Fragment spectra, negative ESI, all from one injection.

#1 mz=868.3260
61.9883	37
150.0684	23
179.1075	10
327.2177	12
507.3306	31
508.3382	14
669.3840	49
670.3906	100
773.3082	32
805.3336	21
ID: No confident formula. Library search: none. Energy setting: 27.5.

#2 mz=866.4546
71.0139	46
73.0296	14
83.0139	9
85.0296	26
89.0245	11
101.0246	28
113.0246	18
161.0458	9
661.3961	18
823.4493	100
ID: Best ion formula, uncertain: C44H68NO16-. Confidence 0.80. Energy setting: 27.5.
Assigned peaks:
m/z 71.0139 C3H3O2-
m/z 73.0296 C3H5O2-
m/z 83.0139 C4H3O2-
m/z 85.0296 C4H5O2-
m/z 89.0245 C3H5O3-
m/z 101.0246 C4H5O3-
m/z 113.0246 C5H5O3-
m/z 161.0458 C6H9O5-
m/z 661.3961 C37H57O10-
m/z 823.4493 C43H67O15- loss of HNCO

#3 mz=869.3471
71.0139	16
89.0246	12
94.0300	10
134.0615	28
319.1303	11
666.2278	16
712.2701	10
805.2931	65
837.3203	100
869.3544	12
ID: Neutral losses: CH4O to 837.3203. Small ions: 94.0300 C5H4NO-, 89.0246 C3H5O3-, 71.0139 C3H3O2-. No confident formula. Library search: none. Energy setting: 27.5.

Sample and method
Source given for the study: Clematis chinensis
MS platform: Q Exactive
Title: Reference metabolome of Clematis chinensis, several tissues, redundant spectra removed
